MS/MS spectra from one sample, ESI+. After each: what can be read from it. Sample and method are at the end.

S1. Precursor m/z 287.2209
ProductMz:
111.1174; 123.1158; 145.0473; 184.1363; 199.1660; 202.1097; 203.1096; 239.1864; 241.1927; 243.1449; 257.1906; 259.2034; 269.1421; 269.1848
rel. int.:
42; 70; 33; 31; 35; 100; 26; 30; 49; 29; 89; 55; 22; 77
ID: By mass alone: 111.1174 C8H15+. Elutes at 909 s.

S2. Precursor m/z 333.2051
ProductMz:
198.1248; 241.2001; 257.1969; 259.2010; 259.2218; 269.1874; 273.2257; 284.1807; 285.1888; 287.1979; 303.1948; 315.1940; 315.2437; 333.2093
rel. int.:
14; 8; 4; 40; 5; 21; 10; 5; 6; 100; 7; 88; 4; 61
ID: Ion formula C20H29O4+; adduct and structure open. A better scan would help confirm this. Elutes at 909 s.

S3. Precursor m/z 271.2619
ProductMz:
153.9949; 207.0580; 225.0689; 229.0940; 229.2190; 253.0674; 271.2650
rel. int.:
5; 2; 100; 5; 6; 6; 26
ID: Best ion formula, uncertain: C17H35O2+. Some main peaks are unassigned, so the spectrum may be mixed. Elutes at 910 s.

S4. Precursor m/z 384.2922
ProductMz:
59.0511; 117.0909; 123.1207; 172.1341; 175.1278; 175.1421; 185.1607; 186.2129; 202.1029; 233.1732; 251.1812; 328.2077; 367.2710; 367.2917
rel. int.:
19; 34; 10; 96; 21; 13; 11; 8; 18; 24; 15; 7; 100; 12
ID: Best ion formula, uncertain: C25H38NO2+. Elutes at 911 s.

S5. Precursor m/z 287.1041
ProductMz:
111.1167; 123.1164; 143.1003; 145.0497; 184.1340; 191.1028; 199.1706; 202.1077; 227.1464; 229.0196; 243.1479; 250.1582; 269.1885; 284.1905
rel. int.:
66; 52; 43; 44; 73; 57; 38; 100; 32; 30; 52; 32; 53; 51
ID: By mass alone: 111.1167 C8H15+. Ranked ion formulas (unconfirmed): C12H19N2O4S+ (46% of fragment height). Elutes at 912 s.

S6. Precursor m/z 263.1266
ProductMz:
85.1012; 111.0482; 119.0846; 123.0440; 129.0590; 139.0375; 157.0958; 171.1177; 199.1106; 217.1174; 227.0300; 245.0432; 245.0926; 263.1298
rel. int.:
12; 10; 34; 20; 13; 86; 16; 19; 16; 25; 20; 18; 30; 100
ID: Best ion formula, uncertain: C15H19O4+. Elutes at 913 s.

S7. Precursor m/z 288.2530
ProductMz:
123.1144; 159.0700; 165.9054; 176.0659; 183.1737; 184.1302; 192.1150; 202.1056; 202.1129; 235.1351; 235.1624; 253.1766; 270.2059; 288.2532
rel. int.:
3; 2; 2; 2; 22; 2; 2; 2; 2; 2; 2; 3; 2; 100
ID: Best ion formula, uncertain: C16H34NO3+. Confidence 0.81. Elutes at 913 s.
Peak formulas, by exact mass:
  288.2532: precursor
  183.1737: C12H23O+ (loss of C4H11NO2)

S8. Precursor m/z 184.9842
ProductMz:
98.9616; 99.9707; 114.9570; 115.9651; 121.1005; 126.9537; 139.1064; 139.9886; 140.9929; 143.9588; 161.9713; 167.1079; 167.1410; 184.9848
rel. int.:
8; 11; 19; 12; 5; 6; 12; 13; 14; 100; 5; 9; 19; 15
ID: Likely inorganic or metal-containing ion. Confidence 0.80. Elutes at 914 s.

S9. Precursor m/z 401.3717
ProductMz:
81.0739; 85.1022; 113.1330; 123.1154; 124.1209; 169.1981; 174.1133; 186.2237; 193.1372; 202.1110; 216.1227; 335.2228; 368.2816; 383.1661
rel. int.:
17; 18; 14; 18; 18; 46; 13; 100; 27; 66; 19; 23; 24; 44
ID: By mass alone: 113.1330 C8H17+, 85.1022 C6H13+. Elutes at 915 s.

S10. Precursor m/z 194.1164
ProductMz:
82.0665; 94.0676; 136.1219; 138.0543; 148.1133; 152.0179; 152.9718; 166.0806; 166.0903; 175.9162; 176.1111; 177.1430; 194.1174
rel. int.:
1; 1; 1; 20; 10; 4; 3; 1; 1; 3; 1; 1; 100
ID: Precursor loses C4H8 to 138.0543. Ranked ion formulas (unconfirmed): C11H16NO2+ (44% of fragment height). Top candidate: [M+H]+ of C11H15NO2. If C11H16NO2+: main product ions: 148.1133 C10H14N+, 138.0543 C7H8NO2+, 82.0665 C5H8N+. Elutes at 916 s.

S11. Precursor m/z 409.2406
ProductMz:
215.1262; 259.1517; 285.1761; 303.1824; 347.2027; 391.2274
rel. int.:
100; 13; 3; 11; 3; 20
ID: Best ion formula, uncertain: C19H37O9+. This ion alone may not settle the call. Confidence 0.82. Elutes at 918 s.
Peak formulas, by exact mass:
  303.1824: C15H27O6+ (loss of C4H10O3)
  215.1262: C11H19O4+ (loss of C8H18O5)

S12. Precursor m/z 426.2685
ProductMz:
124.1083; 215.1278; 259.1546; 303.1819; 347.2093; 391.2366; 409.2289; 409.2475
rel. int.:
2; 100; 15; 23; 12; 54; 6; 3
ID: Ion C19H40NO9+, likely [M+NH4]+ of C19H36O9; structure open. Confidence 0.87. Elutes at 918 s.
Structure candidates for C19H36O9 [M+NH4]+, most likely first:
  0.16 O=C(O)CCCCCCCC(=O)OCCOCCOCCOCCOCCO (in silico)
  0.84 none of these
Peak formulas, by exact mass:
  391.2366: C19H35O8+ (loss of H2O + NH3)
  347.2093: C17H31O7+ (loss of C2H9NO2)
  215.1278: C11H19O4+

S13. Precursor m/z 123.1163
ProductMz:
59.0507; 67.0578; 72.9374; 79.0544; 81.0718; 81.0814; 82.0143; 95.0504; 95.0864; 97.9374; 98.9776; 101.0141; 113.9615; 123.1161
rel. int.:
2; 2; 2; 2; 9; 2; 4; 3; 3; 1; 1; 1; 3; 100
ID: Ion formula C9H15+; adduct and structure open. Elutes at 919 s.

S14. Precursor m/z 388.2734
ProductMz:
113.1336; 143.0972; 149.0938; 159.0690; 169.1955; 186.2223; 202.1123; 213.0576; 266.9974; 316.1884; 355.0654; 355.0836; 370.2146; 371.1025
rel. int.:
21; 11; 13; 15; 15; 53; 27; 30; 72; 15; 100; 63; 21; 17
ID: By mass alone: 169.1955 C12H25+, 113.1336 C8H17+. Elutes at 920 s.

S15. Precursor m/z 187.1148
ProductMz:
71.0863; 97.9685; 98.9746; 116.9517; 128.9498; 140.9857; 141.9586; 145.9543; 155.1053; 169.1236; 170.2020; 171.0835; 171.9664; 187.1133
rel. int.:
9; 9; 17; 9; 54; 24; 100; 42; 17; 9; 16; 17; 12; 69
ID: By mass alone: 71.0863 C5H11+. Elutes at 920 s.

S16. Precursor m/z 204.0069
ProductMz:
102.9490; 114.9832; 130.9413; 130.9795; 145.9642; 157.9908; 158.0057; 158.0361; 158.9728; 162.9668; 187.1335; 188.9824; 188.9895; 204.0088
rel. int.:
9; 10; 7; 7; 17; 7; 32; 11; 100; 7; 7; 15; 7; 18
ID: Likely inorganic or metal-containing ion. Confidence 0.80. Elutes at 921 s.

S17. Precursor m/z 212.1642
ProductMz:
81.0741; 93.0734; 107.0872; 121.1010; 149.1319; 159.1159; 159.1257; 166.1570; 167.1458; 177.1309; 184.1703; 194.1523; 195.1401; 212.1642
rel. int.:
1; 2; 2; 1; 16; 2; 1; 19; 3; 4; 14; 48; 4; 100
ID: Ion formula C12H22NO2+; adduct and structure open. This ion alone may not settle the call. Elutes at 921 s.

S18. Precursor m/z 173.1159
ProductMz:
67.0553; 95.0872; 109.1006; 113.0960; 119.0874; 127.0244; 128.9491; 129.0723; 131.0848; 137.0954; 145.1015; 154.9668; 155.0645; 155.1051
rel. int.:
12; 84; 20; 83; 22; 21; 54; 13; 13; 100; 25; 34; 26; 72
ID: Ion C9H17O3+, likely [M+H]+ of C9H16O3; structure open. Confidence 0.82. Elutes at 922 s.
Peak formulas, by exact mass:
  137.0954: C9H13O+ (loss of 2 H2O)
  119.0874: C9H11+ (loss of 3 H2O)
  113.0960: C7H13O+ (loss of C2H4O2)
  109.1006: C8H13+ (loss of CH2O2 + H2O)
  95.0872: C7H11+ (loss of C2H6O3)
  67.0553: C5H7+ (loss of C4H10O3)

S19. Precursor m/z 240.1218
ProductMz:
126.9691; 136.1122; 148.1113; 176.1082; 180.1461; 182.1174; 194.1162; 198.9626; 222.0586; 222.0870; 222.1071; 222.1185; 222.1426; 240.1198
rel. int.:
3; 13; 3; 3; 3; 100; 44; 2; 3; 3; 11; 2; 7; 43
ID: Ion C12H18NO4+, likely [M+H]+ of C12H17NO4; structure open. Confidence 0.89. Elutes at 922 s.
Peak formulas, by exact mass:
  194.1162: C11H16NO2+ (loss of CH2O2)
  182.1174: C10H16NO2+ (loss of C2H2O2)
  136.1122: C9H14N+ (loss of C3H4O4)

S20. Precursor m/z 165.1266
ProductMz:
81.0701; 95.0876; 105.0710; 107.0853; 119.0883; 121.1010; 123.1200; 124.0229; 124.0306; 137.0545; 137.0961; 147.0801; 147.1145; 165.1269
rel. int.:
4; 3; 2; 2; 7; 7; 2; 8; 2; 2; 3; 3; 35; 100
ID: Ion formula C11H17O+; adduct and structure open. A better scan would help confirm this. Elutes at 923 s.

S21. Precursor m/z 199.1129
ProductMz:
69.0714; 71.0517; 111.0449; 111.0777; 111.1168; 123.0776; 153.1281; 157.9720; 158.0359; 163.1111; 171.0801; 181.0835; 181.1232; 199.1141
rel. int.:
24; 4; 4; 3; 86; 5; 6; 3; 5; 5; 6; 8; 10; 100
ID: By mass alone: 69.0714 C5H9+. Ranked ion formulas (unconfirmed): C14H15O+ (45% of fragment height). Elutes at 924 s.

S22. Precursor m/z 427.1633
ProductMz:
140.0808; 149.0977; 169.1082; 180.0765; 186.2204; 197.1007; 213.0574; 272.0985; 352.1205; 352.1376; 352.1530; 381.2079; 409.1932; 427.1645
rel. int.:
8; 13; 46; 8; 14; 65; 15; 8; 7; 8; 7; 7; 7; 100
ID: Ranked ion formulas (unconfirmed): C18H27N4O6S+ (79% of fragment height). Elutes at 924 s.

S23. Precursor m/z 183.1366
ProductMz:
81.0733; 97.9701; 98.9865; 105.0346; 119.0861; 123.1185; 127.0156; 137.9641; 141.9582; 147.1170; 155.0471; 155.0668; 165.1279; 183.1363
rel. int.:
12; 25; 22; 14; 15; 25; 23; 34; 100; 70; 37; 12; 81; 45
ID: Ion C11H19O2+, likely [M+H]+ of C11H18O2; structure open. Elutes at 925 s.

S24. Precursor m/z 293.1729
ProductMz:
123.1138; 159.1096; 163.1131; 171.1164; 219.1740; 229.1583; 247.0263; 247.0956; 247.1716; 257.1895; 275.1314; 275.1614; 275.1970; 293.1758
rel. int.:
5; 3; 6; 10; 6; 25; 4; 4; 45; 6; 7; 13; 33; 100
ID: Ion C17H25O4+, likely [M+H]+ of C17H24O4; structure open. Confidence 0.75. Elutes at 925 s.
Peak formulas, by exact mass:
  293.1758: precursor
  247.1716: C16H23O2+ (loss of CH2O2)
  229.1583: C16H21O+ (loss of CH2O2 + H2O)
  219.1740: C15H23O+ (loss of C2H2O3)
  171.1164: C13H15+ (loss of C4H10O4)
  163.1131: C11H15O+ (loss of C6H10O3)

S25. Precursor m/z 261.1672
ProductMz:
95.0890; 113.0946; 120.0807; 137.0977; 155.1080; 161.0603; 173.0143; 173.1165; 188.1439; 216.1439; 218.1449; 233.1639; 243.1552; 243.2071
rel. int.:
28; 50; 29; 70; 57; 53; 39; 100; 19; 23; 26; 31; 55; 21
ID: Ranked ion formulas (unconfirmed): C13H25O5+ (30% of fragment height). Elutes at 926 s.

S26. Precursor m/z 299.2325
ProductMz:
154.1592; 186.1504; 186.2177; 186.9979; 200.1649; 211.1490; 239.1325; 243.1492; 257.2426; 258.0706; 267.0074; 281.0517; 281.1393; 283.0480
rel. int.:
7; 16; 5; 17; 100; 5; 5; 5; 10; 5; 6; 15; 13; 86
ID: Reads as magnesium adduct ion (MgC18H31N2+). Confidence 0.62. Elutes at 928 s.

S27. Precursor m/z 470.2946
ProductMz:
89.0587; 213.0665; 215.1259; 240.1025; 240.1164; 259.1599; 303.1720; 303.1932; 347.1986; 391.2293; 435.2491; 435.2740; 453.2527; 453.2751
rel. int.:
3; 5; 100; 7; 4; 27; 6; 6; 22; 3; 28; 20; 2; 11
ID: Ion formula C21H44NO10+; adduct and structure open. A better scan would help confirm this. Elutes at 928 s.

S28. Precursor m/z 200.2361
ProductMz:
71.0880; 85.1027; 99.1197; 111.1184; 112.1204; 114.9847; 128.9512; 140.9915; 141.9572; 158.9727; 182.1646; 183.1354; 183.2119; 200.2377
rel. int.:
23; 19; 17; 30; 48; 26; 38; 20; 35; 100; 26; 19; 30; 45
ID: Best ion formula, uncertain: C13H30N+. A better scan would help confirm this. Some main peaks are unassigned, so the spectrum may be mixed. Elutes at 931 s.

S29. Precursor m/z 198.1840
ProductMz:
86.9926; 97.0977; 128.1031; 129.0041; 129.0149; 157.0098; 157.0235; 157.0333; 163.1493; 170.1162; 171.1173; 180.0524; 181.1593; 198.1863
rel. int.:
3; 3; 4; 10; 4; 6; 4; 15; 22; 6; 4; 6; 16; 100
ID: Ion formula C12H24NO+; adduct and structure open. Elutes at 932 s.

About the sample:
MS platform: TripleTOF 5600
Study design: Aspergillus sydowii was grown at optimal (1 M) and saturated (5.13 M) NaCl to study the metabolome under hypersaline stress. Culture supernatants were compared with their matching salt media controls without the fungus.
Method: TripleTOF 5600+ positive, Phenyl-Hexyl nanoLC
Run type: pooled QC
Study: Untargeted Metabolomics of cell-free extracts from Aspergillus sydowii grown under low- and high-salt conditions
Keywords: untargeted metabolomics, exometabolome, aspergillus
